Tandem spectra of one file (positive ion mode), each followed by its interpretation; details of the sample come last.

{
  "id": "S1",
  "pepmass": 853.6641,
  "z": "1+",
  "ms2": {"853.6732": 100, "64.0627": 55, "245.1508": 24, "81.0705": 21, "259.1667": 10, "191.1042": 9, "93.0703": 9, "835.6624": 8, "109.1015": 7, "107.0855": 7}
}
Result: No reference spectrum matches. Formula: undetermined. Low-mass fragments fit 109.1015 C8H13+, 107.0855 C8H11+, 93.0703 C7H9+, 81.0705 C6H9+. Observed at 10.4 min.

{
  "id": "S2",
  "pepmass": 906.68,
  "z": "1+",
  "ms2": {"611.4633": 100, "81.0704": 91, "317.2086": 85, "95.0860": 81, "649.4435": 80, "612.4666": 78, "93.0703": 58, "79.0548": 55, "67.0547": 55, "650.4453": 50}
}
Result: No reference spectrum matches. Formula: undetermined. Low-mass fragments fit 95.0860 C7H11+, 93.0703 C7H9+, 81.0704 C6H9+, 79.0548 C6H7+, 67.0547 C5H7+. Observed at 10.4 min.

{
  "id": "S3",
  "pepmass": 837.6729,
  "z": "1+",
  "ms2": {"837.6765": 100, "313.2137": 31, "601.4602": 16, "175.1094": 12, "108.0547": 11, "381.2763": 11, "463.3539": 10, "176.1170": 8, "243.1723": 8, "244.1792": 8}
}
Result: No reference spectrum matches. Formula: undetermined. Observed at 10.5 min.

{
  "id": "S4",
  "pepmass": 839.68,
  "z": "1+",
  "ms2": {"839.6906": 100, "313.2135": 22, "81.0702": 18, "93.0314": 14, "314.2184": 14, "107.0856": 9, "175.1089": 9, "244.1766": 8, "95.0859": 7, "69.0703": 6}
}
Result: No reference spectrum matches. Formula: undetermined. Low-mass fragments fit 107.0856 C8H11+, 95.0859 C7H11+, 81.0702 C6H9+, 69.0703 C5H9+. Observed at 10.4 min.

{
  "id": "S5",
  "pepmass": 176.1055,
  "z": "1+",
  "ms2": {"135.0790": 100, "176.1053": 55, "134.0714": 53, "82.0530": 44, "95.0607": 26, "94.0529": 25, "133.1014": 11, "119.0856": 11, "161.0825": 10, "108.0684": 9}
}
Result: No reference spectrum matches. Formula: undetermined. Low-mass fragments fit 161.0825 C8H9N4+, 134.0714 C7H8N3+, 133.1014 C10H13+, 119.0856 C9H11+. Observed at 10.4 min.

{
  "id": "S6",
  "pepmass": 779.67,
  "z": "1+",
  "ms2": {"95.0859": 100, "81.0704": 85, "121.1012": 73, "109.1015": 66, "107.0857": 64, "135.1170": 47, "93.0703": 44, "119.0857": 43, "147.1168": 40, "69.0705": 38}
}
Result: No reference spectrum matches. Formula: undetermined. Low-mass fragments fit 147.1168 C11H15+, 135.1170 C10H15+, 119.0857 C9H11+, 109.1015 C8H13+, 107.0857 C8H11+, 95.0859 C7H11+, 93.0703 C7H9+, 81.0704 C6H9+, 69.0705 C5H9+. Observed at 10.4 min.

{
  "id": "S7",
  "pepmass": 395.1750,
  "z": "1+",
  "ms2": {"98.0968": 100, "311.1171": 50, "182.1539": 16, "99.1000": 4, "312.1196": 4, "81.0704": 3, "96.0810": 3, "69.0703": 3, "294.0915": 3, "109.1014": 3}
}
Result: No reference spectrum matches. Formula: undetermined. Low-mass fragments fit 98.0968 C6H12N+. Observed at 10.4 min.

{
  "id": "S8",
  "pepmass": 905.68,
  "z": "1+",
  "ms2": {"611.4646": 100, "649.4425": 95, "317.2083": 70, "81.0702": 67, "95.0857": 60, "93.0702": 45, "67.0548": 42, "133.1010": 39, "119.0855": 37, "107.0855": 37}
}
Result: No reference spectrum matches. Formula: undetermined. Low-mass fragments fit 133.1010 C10H13+, 119.0855 C9H11+, 107.0855 C8H11+, 95.0857 C7H11+, 93.0702 C7H9+, 81.0702 C6H9+, 67.0548 C5H7+. Observed at 10.4 min.

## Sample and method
Sample origin: Euphorbiaceae
MS platform: Q-Exactive Plus
Preparation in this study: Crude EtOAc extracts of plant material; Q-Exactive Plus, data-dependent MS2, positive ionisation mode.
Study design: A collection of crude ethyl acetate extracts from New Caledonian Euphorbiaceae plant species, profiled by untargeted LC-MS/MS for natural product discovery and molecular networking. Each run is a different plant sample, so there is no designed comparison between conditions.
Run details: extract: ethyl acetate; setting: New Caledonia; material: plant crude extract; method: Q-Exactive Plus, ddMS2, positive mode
Project: New Caledonian Euphorbiaceae part1
Repository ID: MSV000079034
